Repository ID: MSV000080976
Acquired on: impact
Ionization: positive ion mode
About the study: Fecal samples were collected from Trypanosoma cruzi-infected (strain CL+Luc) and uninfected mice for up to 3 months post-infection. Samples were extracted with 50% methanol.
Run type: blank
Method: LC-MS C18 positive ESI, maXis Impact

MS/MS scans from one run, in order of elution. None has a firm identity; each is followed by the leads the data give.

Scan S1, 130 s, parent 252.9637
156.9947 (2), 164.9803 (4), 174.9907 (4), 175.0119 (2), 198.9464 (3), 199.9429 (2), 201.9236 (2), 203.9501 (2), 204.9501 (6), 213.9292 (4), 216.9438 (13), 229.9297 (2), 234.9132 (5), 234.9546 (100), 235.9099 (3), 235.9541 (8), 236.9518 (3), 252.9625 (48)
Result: Reads as inorganic or metal-containing ion. Confidence 0.80.

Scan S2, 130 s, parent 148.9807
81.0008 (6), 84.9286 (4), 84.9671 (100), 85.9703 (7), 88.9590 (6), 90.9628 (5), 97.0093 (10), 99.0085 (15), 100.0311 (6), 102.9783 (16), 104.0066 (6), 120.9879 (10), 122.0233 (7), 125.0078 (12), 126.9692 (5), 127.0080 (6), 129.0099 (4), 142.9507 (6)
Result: Reads as inorganic or metal-containing ion. Confidence 0.80.

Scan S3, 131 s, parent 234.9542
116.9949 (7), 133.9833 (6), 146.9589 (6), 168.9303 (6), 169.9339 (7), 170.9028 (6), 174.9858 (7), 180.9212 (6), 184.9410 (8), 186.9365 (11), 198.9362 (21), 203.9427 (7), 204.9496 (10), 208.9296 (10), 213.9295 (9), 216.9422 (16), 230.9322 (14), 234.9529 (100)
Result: Losses from the precursor: 3 H2O to 180.9212.

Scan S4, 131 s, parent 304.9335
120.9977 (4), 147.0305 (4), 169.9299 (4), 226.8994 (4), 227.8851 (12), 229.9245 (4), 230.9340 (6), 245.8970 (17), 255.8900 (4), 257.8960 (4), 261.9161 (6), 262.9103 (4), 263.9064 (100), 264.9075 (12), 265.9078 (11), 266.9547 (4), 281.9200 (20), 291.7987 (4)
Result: Reads as inorganic or metal-containing ion. Confidence 0.80.

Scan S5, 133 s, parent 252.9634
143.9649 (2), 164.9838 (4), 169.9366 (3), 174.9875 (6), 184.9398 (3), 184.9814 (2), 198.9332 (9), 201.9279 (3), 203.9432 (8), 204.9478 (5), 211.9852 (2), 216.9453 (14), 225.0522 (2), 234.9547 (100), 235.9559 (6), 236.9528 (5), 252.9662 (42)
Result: Reads as inorganic or metal-containing ion. Confidence 0.80.

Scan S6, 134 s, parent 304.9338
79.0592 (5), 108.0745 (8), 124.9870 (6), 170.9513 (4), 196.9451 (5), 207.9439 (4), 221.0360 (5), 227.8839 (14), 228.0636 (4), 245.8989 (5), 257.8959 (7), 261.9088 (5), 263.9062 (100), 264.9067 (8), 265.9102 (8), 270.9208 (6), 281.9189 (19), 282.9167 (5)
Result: Reads as inorganic or metal-containing ion. A better scan would help confirm this. Confidence 0.78.

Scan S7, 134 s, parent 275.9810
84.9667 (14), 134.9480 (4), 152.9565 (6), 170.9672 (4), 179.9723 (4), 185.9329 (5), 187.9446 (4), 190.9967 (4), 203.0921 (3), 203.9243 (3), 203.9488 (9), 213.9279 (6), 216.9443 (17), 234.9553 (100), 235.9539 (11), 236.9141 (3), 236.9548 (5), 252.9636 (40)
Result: Reads as inorganic or metal-containing ion. Confidence 0.80.

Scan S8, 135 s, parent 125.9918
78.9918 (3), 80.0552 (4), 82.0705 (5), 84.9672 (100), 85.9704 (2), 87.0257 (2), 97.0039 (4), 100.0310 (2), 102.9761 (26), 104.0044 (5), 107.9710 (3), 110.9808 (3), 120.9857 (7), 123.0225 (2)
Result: Reads as inorganic or metal-containing ion. Confidence 0.80.

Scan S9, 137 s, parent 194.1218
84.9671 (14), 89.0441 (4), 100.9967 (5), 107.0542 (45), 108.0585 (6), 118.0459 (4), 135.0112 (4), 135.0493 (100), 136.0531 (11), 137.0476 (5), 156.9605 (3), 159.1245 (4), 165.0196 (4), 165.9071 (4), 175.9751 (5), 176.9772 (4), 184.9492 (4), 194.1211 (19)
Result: Losses from the precursor: C3H9N to 135.0493. Ranked ion formulas (unconfirmed): C8H20NO2S+ (score 0.19, explains 37%).

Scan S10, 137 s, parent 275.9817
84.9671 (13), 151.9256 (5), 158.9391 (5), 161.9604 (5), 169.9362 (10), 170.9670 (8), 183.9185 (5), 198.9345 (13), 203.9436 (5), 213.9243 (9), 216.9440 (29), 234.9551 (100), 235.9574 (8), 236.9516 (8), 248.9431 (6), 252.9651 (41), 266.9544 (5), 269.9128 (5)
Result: Reads as inorganic or metal-containing ion. A better scan would help confirm this. Confidence 0.78.

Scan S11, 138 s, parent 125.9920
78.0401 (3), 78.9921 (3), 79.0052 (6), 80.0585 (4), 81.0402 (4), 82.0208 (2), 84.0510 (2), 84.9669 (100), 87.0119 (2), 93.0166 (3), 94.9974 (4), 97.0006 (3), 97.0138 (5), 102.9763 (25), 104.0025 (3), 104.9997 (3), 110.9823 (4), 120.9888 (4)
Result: Reads as inorganic or metal-containing ion. Confidence 0.80.

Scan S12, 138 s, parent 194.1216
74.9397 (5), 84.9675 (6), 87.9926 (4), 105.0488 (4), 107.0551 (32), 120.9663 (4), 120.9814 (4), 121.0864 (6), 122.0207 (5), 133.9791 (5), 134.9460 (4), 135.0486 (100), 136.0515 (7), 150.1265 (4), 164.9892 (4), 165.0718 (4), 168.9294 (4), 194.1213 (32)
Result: Losses from the precursor: C3H9N to 135.0486.

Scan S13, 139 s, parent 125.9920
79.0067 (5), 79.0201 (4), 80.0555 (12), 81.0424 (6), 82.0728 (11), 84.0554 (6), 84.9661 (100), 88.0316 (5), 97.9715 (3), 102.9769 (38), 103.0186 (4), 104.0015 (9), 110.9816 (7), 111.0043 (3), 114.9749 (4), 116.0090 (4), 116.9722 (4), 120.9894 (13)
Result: Reads as inorganic or metal-containing ion. Confidence 0.80.

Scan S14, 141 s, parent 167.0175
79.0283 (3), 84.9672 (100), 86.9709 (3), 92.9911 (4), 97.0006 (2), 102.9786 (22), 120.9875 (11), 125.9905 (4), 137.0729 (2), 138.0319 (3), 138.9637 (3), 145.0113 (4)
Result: Reads as inorganic or metal-containing ion. Confidence 0.80.

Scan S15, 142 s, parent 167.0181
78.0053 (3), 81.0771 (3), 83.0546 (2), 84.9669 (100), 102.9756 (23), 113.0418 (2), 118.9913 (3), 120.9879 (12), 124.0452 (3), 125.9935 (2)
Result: Reads as inorganic or metal-containing ion. Confidence 0.80.

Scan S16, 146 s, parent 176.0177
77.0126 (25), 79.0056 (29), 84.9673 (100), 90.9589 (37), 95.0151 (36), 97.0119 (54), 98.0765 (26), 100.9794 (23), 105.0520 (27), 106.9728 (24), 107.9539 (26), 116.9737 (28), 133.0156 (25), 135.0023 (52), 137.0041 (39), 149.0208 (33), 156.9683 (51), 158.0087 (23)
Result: Losses from the precursor: C5H8 to 107.9539.

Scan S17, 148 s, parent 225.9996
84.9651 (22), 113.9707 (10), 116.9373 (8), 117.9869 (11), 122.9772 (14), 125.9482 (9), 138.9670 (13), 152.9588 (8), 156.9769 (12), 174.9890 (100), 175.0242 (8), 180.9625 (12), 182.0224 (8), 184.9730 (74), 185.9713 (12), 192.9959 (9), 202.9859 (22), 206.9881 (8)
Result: Ranked ion formulas (unconfirmed): C9H8NO2S2+ (score 0.37, explains 45%).

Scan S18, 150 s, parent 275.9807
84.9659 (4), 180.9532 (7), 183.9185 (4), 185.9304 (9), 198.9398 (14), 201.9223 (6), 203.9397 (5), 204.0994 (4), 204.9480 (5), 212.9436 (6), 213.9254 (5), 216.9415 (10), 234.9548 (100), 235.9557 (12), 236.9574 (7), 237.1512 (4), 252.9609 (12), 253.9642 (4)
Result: Reads as inorganic or metal-containing ion. Confidence 0.80.

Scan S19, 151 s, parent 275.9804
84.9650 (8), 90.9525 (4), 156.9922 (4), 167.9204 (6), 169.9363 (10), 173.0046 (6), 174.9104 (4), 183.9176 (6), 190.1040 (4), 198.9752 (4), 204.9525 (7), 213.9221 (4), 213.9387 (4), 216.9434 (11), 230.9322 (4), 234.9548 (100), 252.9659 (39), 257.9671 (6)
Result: Reads as inorganic or metal-containing ion. A better scan would help confirm this. Confidence 0.78.

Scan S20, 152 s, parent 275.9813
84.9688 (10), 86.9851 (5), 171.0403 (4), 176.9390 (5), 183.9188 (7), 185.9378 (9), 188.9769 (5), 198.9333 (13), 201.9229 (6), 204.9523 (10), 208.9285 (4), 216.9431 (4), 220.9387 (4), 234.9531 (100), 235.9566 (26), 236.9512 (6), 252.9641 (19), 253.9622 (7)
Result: Reads as inorganic or metal-containing ion. A better scan would help confirm this. Confidence 0.78.

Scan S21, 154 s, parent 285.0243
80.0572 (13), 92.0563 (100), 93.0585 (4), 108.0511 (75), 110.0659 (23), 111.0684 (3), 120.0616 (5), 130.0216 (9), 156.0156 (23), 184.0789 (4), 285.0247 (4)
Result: Best ion formula, uncertain: C10H10ClN4O2S+. A better scan would help confirm this. Some main peaks are unassigned, so the spectrum may be mixed.

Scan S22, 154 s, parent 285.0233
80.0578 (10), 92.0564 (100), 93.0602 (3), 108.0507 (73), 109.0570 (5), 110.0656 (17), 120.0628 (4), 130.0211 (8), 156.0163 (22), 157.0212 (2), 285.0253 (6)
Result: Best ion formula, uncertain: C10H10ClN4O2S+. A better scan would help confirm this. Some main peaks are unassigned, so the spectrum may be mixed.

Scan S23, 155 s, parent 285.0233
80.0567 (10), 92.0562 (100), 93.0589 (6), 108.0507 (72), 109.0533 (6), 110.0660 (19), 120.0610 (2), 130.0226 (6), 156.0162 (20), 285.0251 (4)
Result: Best ion formula, uncertain: C10H10ClN4O2S+. A better scan would help confirm this. Some main peaks are unassigned, so the spectrum may be mixed.

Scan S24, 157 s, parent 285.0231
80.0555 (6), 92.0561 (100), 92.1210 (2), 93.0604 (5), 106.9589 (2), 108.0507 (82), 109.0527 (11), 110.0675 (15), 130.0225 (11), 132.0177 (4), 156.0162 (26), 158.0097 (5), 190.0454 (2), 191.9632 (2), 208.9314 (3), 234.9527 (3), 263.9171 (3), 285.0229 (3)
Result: Best ion formula, uncertain: C10H10ClN4O2S+. A better scan would help confirm this. Some main peaks are unassigned, so the spectrum may be mixed.

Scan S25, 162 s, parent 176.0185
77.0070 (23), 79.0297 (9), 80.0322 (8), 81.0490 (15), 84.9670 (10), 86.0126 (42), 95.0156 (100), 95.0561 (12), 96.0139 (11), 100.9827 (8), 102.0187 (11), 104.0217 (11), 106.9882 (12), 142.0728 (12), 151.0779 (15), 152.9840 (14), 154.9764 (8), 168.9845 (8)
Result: Losses from the precursor: C2H2O3 to 102.0187.
